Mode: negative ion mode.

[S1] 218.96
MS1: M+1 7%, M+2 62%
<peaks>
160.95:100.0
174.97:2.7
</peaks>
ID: Composition C8H5Cl2O3-; not identified further. Observed at 37.6 min. Collision energy 35.

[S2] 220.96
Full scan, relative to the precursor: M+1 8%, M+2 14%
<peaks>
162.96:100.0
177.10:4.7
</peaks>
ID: Composition C8H5Cl2O3-; not identified further. What was isolated is the M+2 isotope of that ion. Observed at 37.6 min. Collision energy 35.

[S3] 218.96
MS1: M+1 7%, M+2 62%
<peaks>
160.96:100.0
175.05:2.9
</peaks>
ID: Tentatively 2,4-Dichlorophenoxyacetic acid, O=C(O)COc1ccc(Cl)cc1Cl (C8H6Cl2O3, [M-H]-). Observed at 37.7 min. Collision energy 35.
Structure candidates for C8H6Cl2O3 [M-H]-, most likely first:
58% 2,4-Dichlorophenoxyacetic acid, O=C(O)COc1ccc(Cl)cc1Cl
42% none of these

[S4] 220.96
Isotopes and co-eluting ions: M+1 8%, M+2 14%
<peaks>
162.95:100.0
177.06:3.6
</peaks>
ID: Composition C8H5Cl2O3-; not identified further. What was isolated is the M+2 isotope of that ion. Observed at 37.7 min. Collision energy 35.

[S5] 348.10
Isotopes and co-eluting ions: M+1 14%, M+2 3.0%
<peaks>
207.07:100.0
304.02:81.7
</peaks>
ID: Tentatively Ampicillin, CC1(C)SC2C(NC(=O)C(N)c3ccccc3)C(=O)N2C1C(=O)O or a related isomer (C16H19N3O4S, [M-H]-). A better scan would help confirm this. Observed at 37.7 min. Collision energy 35.
Structure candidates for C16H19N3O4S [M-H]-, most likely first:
68% Ampicillin, CC1(C)SC2C(NC(=O)C(N)c3ccccc3)C(=O)N2C1C(=O)O
3% Penicillin T, CC1(C)SC2C(NC(=O)Cc3ccc(N)cc3)C(=O)N2C1C(=O)O
29% none of these

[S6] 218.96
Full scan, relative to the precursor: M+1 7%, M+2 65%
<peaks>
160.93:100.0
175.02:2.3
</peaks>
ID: Composition C8H5Cl2O3-; not identified further. A better scan would help confirm this. Observed at 37.7 min. Collision energy 35.

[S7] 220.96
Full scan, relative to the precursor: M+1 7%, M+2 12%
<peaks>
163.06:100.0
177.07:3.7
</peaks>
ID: Tentative composition C8H5Cl2O3-. What was isolated is the M+2 isotope of that ion. Observed at 37.7 min. Collision energy 35.

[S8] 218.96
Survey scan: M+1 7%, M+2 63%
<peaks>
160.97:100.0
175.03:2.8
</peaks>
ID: Tentative composition C8H5Cl2O3-. A better scan would help confirm this. Observed at 37.7 min. Collision energy 35.

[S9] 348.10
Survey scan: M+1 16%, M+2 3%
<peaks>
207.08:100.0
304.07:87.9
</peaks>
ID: Tentatively Ampicillin, CC1(C)SC2C(NC(=O)C(N)c3ccccc3)C(=O)N2C1C(=O)O or a related isomer (C16H19N3O4S, [M-H]-). A better scan would help confirm this. Observed at 37.7 min. Collision energy 35.
Structure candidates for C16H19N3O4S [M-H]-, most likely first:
68% Ampicillin, CC1(C)SC2C(NC(=O)C(N)c3ccccc3)C(=O)N2C1C(=O)O
3% Penicillin T, CC1(C)SC2C(NC(=O)Cc3ccc(N)cc3)C(=O)N2C1C(=O)O
29% none of these

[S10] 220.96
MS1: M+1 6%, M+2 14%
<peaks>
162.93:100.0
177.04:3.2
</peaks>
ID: Composition C8H5Cl2O3-; not identified further. What was isolated is the M+2 isotope of that ion. Observed at 37.7 min. Collision energy 35.

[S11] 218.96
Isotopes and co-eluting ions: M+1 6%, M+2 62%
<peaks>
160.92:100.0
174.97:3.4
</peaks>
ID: Composition C8H5Cl2O3-; not identified further. A better scan would help confirm this. Observed at 37.7 min. Collision energy 35.

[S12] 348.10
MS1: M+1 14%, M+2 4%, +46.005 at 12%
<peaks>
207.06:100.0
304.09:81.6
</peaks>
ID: Tentatively Ampicillin, CC1(C)SC2C(NC(=O)C(N)c3ccccc3)C(=O)N2C1C(=O)O or a related isomer (C16H19N3O4S, [M-H]-). A better scan would help confirm this. Observed at 37.7 min. Collision energy 35.
Structure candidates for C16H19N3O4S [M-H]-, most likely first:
68% Ampicillin, CC1(C)SC2C(NC(=O)C(N)c3ccccc3)C(=O)N2C1C(=O)O
3% Penicillin T, CC1(C)SC2C(NC(=O)Cc3ccc(N)cc3)C(=O)N2C1C(=O)O
29% none of these

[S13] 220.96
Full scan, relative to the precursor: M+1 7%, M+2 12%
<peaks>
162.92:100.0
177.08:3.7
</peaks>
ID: Composition C8H5Cl2O3-; not identified further. What was isolated is the M+2 isotope of that ion. Observed at 37.8 min. Collision energy 35.

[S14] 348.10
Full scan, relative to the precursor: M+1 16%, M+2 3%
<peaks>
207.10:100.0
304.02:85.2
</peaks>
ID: Tentatively Ampicillin, CC1(C)SC2C(NC(=O)C(N)c3ccccc3)C(=O)N2C1C(=O)O or a related isomer (C16H19N3O4S, [M-H]-). A better scan would help confirm this. Observed at 37.8 min. Collision energy 35.
Structure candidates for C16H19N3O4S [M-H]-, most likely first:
68% Ampicillin, CC1(C)SC2C(NC(=O)C(N)c3ccccc3)C(=O)N2C1C(=O)O
3% Penicillin T, CC1(C)SC2C(NC(=O)Cc3ccc(N)cc3)C(=O)N2C1C(=O)O
29% none of these

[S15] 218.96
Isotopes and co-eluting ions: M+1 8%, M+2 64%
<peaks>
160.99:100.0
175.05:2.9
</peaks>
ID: Tentative composition C8H5Cl2O3-. A better scan would help confirm this. Observed at 37.8 min. Collision energy 35.

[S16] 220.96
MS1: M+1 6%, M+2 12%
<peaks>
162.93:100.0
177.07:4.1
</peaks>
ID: Composition C8H5Cl2O3-; not identified further. What was isolated is the M+2 isotope of that ion. Observed at 37.8 min. Collision energy 35.

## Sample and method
Listed for the study as a whole: Jatropha curcas, blank sample
Mass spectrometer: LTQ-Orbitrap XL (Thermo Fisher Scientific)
Sample metadata: organism: Jatropha curcas; dev stage: stage 4; isolate: KDRI2022_SE15_JC0004; tissue: fruit
Data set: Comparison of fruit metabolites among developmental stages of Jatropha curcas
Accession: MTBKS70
